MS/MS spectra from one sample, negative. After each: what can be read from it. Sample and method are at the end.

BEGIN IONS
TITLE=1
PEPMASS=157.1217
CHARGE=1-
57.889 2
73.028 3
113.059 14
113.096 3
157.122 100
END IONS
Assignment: Best ion formula, uncertain: C9H17O2-. Elutes at 0.7 min. CE 35.

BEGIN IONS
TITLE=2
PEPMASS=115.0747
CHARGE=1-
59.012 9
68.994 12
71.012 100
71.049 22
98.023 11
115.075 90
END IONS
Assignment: Candidate ion formulas, none certain: C6H11O2-, score 0.66. The first would be C6H12O2 as [M-H]-. Under C6H11O2-: assigned ions: 71.049 C4H7O-, 71.012 C3H3O2-, 59.012 C2H3O2-. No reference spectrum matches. The spectrum may be mixed. Elutes at 1.0 min. CE 35.

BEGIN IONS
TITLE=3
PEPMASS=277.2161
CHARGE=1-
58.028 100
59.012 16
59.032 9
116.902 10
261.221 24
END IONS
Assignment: Low-mass fragments fit 59.012 C2H3O2-, 58.028 C2H4NO-. Formula: undetermined. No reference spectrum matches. Elutes at 1.9 min. CE 35.

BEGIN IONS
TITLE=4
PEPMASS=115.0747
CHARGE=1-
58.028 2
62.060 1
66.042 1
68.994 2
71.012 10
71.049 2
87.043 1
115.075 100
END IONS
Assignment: Losses from the precursor: C2H4 to 87.043. Candidate ion formulas, none certain: C6H11O2-, score 0.59. The first would be C6H12O2 as [M-H]-. Under C6H11O2-: assigned ions: 71.049 C4H7O-, 71.012 C3H3O2-. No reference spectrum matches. Elutes at 2.4 min. CE 35.

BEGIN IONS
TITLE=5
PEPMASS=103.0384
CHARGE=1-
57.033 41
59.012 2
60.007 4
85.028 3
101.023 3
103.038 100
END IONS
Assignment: Losses from the precursor: CH2O2 to 57.033. Low-mass fragments fit 57.033 C3H5O-. Formula: undetermined. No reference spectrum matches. Elutes at 3.4 min. CE 35.

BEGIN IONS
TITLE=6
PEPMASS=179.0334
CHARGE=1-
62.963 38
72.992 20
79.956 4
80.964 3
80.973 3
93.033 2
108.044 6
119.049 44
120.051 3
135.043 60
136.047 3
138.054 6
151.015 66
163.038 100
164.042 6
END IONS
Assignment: Losses from the precursor: CO2 to 135.043. Low-mass fragments fit 72.992 C2HO3-. Formula: undetermined. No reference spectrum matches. Elutes at 3.7 min. CE 35.

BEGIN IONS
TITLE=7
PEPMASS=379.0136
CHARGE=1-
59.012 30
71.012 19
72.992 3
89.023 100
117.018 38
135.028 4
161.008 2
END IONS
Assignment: Low-mass fragments fit 89.023 C3H5O3-, 71.012 C3H3O2-, 59.012 C2H3O2-. Commonly read as 89.023 (lactate), though other structures fit. Formula: undetermined. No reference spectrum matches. Elutes at 3.8 min. CE 35.

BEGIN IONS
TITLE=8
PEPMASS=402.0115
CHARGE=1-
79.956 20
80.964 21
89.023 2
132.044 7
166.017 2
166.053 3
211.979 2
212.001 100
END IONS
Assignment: Candidate ion formulas, none certain: C14H17BrN3O4S-, score 0.09. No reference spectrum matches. Elutes at 3.9 min. CE 35.

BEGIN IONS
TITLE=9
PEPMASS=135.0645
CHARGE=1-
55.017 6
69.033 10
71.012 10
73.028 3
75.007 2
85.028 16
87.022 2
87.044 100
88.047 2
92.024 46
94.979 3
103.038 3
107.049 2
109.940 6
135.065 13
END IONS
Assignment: Best ion formula, uncertain: C5H11O4-. This spectrum alone may not be enough to confirm it. Elutes at 4.6 min. CE 35.
Chance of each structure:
  1,4-Butanediol, OCCCCO as [M+HCOO]- (17%)
  Pentaerythritol, OCC(CO)(CO)CO as [M-H]- (5%)
  2-Methyl-1,3-propanediol, CC(CO)CO as [M+HCOO]- (3%)
  1,2-Butanediol, CCC(O)CO as [M+HCOO]- (3%)
  not listed (72%)
Peaks:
  135.065 C5H11O4- precursor
  87.044 C4H7O2- loss of CH4O2
  85.028 C4H5O2- loss of CH6O2
  69.033 C4H5O- loss of CH6O3
  55.017 C3H3O- loss of C2H8O3

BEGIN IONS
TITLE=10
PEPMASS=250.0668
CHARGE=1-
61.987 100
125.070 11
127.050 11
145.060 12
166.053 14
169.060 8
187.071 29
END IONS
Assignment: Low-mass fragments fit 145.060 C5H9N2O3-. Candidate ion formulas, none certain: C7H12N3O7-, score 0.56. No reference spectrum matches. Elutes at 5.1 min. CE 35.

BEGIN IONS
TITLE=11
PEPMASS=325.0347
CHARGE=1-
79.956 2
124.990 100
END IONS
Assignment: Candidate ion formulas, none certain: C9H15N2O7P2-, score 0.29. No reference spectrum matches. Elutes at 5.3 min. CE 35.

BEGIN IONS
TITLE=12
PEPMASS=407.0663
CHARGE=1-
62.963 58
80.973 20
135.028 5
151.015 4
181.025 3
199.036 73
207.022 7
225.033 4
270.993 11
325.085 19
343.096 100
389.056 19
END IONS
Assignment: Losses from the precursor: H2O to 389.056. Candidate ion formulas, none certain: C22H16O6P-, score 0.36. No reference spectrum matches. Elutes at 5.4 min. CE 35.

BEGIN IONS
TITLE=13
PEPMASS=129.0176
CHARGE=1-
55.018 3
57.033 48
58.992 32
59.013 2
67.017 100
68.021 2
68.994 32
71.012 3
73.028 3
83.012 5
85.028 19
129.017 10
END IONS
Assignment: The ion is C5H5O4-. A better scan would help confirm this. Elutes at 5.5 min. CE 35.
Peaks:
  85.028 C4H5O2- loss of CO2
  83.012 C4H3O2- loss of CH2O2
  67.017 C4H3O- loss of CH2O3
  57.033 C3H5O- loss of C2O3

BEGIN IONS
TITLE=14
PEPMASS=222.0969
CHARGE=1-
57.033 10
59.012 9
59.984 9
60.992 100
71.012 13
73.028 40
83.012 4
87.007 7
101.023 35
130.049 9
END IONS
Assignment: Low-mass fragments fit 87.007 C3H3O3-, 73.028 C3H5O2-, 71.012 C3H3O2-, 59.012 C2H3O2-, 57.033 C3H5O-. Formula: undetermined. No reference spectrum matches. Elutes at 6.2 min. CE 35.

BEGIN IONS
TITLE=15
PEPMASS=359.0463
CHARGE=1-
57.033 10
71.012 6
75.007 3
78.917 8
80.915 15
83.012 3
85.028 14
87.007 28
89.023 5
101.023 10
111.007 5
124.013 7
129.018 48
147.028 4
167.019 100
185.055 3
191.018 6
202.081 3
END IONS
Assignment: Low-mass fragments fit 71.012 C3H3O2-, 57.033 C3H5O-. Formula: undetermined. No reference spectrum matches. Elutes at 6.6 min. CE 35.

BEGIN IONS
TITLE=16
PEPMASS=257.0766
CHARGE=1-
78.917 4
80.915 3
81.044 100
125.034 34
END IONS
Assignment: Best ion formula, uncertain: C10H13N2O6-. Elutes at 6.7 min. CE 35.
Chance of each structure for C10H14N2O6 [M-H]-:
  Imidazoleacetic acid riboside, O=C(O)Cc1cn(C2OC(CO)C(O)C2O)cn1 (11%)
  not listed (89%)
Peaks:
  81.044 C4H5N2-

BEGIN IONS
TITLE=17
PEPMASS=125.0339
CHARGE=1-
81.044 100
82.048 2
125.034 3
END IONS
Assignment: Losses from the precursor: CO2 to 81.044. Candidate ion formulas, none certain: C5H5N2O2-, score 0.79. The first would be C5H6N2O2 as [M-H]-. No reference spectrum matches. Elutes at 6.7 min. CE 35.

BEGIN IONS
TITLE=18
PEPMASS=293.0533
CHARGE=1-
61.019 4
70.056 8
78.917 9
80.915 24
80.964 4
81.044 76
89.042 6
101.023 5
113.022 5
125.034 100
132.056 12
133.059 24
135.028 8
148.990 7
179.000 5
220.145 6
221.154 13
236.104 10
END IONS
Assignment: Best ion formula, uncertain: C10H14ClN2O6-. This spectrum alone may not be enough to confirm it. Elutes at 6.9 min. CE 35.
Chance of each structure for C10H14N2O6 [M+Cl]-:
  5-Methyluridine, Cc1cn(C2OC(CO)C(O)C2O)c(=O)[nH]c1=O (29%)
  3-Methyluridine, Cn1c(=O)ccn(C2OC(CO)C(O)C2O)c1=O (3%)
  not listed (68%)
Peaks:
  179.000 C8H4ClN2O-
  135.028 C4H7O5-
  101.023 C4H5O3-
  81.044 C4H5N2-

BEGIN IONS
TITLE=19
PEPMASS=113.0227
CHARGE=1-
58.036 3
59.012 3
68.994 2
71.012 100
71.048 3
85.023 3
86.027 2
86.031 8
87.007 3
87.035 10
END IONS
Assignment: Losses from the precursor: C2H2O to 71.012. Low-mass fragments fit 71.012 C3H3O2-. Formula: undetermined. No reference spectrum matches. Elutes at 7.0 min. CE 35.

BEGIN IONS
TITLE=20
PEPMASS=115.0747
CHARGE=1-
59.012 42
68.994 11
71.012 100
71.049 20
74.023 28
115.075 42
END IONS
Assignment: Losses from the precursor: C4H8 to 59.012. Candidate ion formulas, none certain: C6H11O2-, score 0.53. The first would be C6H12O2 as [M-H]-. Under C6H11O2-: fragment formulas: 71.049 C4H7O-, 71.012 C3H3O2-, 59.012 C2H3O2-. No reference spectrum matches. The spectrum may be mixed. Elutes at 8.2 min. CE 35.

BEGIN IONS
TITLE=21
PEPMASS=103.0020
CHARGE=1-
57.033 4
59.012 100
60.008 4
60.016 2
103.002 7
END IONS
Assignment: Losses from the precursor: CO2 to 59.012. Low-mass fragments fit 59.012 C2H3O2-. Formula: undetermined. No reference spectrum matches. Elutes at 9.1 min. CE 35.

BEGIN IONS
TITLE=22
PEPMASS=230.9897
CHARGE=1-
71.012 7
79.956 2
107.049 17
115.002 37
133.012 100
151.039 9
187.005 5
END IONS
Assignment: Losses from the precursor: H3PO4 to 133.012. Low-mass fragments fit 71.012 C3H3O2-. Formula: undetermined. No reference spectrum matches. Elutes at 9.2 min. CE 35.

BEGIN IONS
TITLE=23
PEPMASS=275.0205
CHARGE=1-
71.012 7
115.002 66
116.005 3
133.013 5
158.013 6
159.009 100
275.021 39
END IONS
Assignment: Low-mass fragments fit 115.002 C4H3O4-, 71.012 C3H3O2-. Formula: undetermined. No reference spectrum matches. Elutes at 9.2 min. CE 35.

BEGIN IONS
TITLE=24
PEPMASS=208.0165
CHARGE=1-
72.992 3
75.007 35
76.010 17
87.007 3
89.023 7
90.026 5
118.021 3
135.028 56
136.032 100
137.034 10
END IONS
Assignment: Best ion formula, uncertain: C6H7O8-. What was isolated is the M+1 isotope of that ion. Elutes at 9.6 min. CE 35.

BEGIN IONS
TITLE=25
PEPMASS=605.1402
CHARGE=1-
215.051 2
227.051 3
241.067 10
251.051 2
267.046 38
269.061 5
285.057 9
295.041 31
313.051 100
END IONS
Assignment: Candidate ion formulas, none certain: C28H30O13P-, score 0.48. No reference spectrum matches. Elutes at 9.8 min. CE 35.

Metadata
Source: Mus musculus
Instrument: Thermo Q Exactive Orbitrap
Preparation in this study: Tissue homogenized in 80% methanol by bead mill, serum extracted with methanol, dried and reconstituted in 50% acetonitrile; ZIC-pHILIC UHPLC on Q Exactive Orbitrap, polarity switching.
Run details: material: maternal serum; health: diabetic pregnancy (hyperglycemic); treatment: 13C-glucose infusion of dam for 3 hours; time: embryonic day 18; genotype: Akita diabetic dam
Study: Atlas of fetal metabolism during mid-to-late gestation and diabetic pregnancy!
